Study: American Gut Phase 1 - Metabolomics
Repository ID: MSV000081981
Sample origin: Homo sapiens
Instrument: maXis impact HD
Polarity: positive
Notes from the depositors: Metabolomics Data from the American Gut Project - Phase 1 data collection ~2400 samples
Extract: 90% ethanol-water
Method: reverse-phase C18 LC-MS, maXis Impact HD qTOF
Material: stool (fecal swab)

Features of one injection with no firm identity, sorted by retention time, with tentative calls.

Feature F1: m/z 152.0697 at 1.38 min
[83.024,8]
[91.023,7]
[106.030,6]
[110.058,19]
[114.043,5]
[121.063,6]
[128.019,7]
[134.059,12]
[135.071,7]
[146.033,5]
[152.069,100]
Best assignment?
Likely formula C8H9NO2 ([M+H]+, ion C8H10NO2+).

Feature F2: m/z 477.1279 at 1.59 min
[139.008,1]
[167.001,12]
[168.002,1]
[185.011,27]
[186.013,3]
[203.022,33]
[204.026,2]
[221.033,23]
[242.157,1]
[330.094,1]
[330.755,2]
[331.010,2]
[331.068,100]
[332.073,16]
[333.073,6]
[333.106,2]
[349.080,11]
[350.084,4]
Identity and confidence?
Reads as metal adduct ion.

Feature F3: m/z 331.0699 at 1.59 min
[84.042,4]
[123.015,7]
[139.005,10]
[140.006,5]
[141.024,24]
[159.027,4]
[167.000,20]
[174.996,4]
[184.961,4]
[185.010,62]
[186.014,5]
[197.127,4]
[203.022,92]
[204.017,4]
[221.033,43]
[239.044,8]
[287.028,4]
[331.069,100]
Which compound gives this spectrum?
Reads as metal adduct ion.

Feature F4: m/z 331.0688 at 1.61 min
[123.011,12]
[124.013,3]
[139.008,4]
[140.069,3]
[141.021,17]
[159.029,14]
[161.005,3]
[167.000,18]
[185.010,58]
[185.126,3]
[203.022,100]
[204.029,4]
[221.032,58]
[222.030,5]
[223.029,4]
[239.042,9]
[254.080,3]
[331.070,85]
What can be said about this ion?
Reads as metal adduct ion.

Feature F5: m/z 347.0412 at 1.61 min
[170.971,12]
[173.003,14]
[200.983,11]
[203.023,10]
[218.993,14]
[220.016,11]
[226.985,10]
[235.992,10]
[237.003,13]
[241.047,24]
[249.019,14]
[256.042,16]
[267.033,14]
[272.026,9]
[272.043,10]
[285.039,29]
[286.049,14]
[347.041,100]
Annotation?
Precursor loses C6H10O4 to 200.983. Tentative formulas, best first: C12H10F3N4O3S+ 0.14.

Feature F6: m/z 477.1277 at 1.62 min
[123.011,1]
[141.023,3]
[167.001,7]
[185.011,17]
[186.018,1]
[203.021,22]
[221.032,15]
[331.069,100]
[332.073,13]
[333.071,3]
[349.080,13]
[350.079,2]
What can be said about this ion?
Reads as metal adduct ion.

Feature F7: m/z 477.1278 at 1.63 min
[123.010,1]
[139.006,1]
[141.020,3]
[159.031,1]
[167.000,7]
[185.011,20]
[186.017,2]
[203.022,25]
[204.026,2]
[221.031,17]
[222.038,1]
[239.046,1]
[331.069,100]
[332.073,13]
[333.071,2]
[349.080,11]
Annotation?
Reads as metal adduct ion.

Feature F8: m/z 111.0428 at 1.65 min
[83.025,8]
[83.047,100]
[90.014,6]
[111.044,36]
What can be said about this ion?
Best ion formula, uncertain: C6H7O2+. This ion alone may not settle the call.
Peaks: m/z 83.047 C5H7O+ loss of CO | m/z 111.044 C6H7O2+ precursor

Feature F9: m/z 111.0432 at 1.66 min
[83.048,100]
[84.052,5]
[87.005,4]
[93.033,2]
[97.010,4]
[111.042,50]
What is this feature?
Best ion formula, uncertain: C6H7O2+. This ion alone may not settle the call.
Peaks: m/z 83.048 C5H7O+ loss of CO | m/z 111.042 C6H7O2+ precursor

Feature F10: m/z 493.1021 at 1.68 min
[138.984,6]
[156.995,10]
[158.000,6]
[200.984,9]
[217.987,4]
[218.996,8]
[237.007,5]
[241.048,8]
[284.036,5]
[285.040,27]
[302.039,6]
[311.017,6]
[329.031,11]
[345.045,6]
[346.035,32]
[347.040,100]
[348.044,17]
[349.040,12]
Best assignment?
Likely iron adduct ion: FeC18H29O12+.

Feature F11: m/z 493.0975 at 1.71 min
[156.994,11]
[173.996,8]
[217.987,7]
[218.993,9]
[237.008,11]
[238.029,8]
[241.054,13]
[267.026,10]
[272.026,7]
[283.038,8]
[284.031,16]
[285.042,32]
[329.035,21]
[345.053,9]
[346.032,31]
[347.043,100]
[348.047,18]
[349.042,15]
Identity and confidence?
Likely iron adduct ion: FeC18H29O12+.

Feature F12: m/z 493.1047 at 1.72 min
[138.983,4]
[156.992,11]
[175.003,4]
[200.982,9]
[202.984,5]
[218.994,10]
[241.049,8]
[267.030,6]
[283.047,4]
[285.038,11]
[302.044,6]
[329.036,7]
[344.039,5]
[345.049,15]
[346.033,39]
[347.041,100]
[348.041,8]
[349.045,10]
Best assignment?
Likely iron adduct ion: FeC18H29O12+.

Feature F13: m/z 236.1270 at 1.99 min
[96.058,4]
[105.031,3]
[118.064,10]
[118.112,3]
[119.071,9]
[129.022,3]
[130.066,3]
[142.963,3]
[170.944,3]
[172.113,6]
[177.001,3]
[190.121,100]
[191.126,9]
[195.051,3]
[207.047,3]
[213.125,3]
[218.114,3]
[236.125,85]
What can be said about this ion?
Likely formula C13H17NO3 ([M+H]+, ion C13H18NO3+). A better scan would help confirm this.
Peaks: m/z 118.064 C8H8N+ | m/z 190.121 C12H16NO+ loss of CH2O2 | m/z 236.125 C13H18NO3+ precursor
Candidates for C13H17NO3 [M+H]+, with the chance of each: CC(=O)C(C)NC(Cc1ccccc1)C(=O)O (in silico) 0.17 | other 0.83

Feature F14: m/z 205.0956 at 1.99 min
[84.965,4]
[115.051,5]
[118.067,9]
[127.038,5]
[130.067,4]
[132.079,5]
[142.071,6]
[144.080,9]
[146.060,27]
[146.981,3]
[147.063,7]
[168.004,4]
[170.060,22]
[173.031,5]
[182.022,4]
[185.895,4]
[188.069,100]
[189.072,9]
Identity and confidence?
[M+H]+ of C11H12N2O2, probably Tryptophan, NC(Cc1c[nH]c2ccccc12)C(=O)O. A better scan would help confirm this.
Peaks: m/z 115.051 C4H7N2O2+ loss of C7H6 | m/z 132.079 C9H10N+ loss of C2H3NO2 | m/z 144.080 C10H10N+ loss of CH3NO2 | m/z 146.060 C9H8NO+ loss of C2H5NO | m/z 170.060 C11H8NO+ loss of H2O + NH3 | m/z 188.069 C11H10NO2+ loss of NH3
Candidates for C11H12N2O2 [M+H]+, with the chance of each: Tryptophan, NC(Cc1c[nH]c2ccccc12)C(=O)O 0.78 | other 0.22

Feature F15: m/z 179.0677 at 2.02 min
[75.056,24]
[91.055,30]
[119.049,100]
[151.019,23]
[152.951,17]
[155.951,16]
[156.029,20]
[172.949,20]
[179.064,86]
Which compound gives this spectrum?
Composition C8H12NaO3+; not identified further. A better scan would help confirm this.
Peaks: m/z 91.055 C7H7+ loss of CH5NaO3 | m/z 119.049 C8H7O+ loss of H5NaO2

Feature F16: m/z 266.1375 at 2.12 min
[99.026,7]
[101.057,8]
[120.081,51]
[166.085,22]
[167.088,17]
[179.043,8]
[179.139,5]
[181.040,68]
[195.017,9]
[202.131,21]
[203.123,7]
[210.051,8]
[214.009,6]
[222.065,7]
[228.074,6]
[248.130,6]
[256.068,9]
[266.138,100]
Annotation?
Best ion formula, uncertain: C14H20NO4+. A better scan would help confirm this.

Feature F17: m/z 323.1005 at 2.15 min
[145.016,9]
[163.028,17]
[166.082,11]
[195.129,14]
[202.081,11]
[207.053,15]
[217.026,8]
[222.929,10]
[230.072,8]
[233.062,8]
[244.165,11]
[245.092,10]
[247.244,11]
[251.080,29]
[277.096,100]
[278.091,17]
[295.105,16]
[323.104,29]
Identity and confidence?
Best ion formula, uncertain: C18H15N2O4+. A better scan would help confirm this.
Peaks: m/z 207.053 C13H7N2O+ | m/z 251.080 C15H11N2O2+ loss of C3H4O2 | m/z 277.096 C17H13N2O2+ loss of CH2O2 | m/z 295.105 C17H15N2O3+ loss of CO | m/z 323.104 C18H15N2O4+ precursor

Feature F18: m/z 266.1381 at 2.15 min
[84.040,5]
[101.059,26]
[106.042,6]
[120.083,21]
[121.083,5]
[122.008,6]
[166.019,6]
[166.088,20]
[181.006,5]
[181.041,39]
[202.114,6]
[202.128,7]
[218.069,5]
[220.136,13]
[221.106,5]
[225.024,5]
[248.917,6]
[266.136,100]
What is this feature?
Best ion formula, uncertain: C14H20NO4+. A better scan would help confirm this.

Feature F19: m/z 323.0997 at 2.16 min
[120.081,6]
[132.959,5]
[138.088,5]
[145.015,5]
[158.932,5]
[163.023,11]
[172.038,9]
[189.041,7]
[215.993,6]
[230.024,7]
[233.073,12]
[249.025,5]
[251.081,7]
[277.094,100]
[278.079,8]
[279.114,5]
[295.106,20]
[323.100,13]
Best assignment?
Best ion formula, uncertain: C18H15N2O4+. A better scan would help confirm this.
Peaks: m/z 120.081 C8H10N+ | m/z 172.038 C10H6NO2+ | m/z 251.081 C15H11N2O2+ loss of C3H4O2 | m/z 277.094 C17H13N2O2+ loss of CH2O2 | m/z 278.079 C17H12NO3+ loss of CH3NO | m/z 295.106 C17H15N2O3+ loss of CO | m/z 323.100 C18H15N2O4+ precursor

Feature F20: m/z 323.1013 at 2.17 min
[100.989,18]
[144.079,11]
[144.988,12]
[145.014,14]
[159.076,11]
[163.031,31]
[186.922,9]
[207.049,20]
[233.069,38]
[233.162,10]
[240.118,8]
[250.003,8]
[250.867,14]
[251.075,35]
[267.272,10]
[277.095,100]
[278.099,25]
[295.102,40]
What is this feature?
Best ion formula, uncertain: C18H15N2O4+. A better scan would help confirm this.

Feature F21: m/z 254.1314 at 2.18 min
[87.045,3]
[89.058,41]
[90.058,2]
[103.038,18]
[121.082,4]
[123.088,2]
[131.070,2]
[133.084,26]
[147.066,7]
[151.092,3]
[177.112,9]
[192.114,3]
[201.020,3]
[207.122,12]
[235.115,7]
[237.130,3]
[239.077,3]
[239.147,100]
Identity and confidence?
Fragments with one fitting formula: 89.058 C4H9O2+. Possible markers: 89.058 (polyethylene glycol unit).

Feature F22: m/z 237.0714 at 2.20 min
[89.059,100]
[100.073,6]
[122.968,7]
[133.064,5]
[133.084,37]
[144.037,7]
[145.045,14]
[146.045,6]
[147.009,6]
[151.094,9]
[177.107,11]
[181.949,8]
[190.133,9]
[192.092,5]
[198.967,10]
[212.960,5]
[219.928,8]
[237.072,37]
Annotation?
Fragments with one fitting formula: 89.059 C4H9O2+. Possible markers: 89.059 (polyethylene glycol unit). Tentative formulas, best first: C7H13N2O7+ 0.10.

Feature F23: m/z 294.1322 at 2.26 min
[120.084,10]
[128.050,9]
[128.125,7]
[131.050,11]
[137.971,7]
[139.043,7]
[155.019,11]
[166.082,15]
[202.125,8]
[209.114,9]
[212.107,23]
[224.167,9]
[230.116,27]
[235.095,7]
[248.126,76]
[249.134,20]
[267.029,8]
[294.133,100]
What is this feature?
Best ion formula, uncertain: C15H20NO5+.
Peaks: m/z 131.050 C9H7O+ | m/z 212.107 C14H14NO+ loss of CH6O4 | m/z 230.116 C14H16NO2+ loss of CH2O2 + H2O | m/z 235.095 C13H15O4+ loss of C2H5NO | m/z 248.126 C14H18NO3+ loss of CH2O2 | m/z 294.133 C15H20NO5+ precursor

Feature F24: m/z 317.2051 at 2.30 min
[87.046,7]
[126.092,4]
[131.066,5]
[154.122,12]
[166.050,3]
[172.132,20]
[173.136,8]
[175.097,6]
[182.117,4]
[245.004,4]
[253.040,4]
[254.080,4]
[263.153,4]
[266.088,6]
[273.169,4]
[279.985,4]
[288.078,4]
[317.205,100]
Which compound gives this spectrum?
Best ion formula, uncertain: C15H29N2O5+. A better scan would help confirm this.

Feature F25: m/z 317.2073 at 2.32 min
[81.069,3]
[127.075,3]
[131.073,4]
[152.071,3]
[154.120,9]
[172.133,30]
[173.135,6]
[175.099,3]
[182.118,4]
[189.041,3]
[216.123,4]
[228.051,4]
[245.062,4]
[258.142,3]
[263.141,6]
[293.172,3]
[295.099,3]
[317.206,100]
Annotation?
Likely formula C15H28N2O5 ([M+H]+, ion C15H29N2O5+). A better scan would help confirm this.
Peaks: m/z 81.069 C6H9+ | m/z 127.075 C7H11O2+ | m/z 172.133 C9H18NO2+ | m/z 317.206 C15H29N2O5+ precursor
Candidates for C15H28N2O5 [M+H]+, with the chance of each: 9-[[(5S)-5-amino-5-carboxypentyl]amino]-9-oxononanoic acid, NC(CCCCNC(=O)CCCCCCCC(=O)O)C(=O)O 0.09 | 9-[[(1S)-5-amino-1-carboxypentyl]amino]-9-oxononanoic acid, NCCCCC(NC(=O)CCCCCCCC(=O)O)C(=O)O (in silico) 0.04 | other 0.87
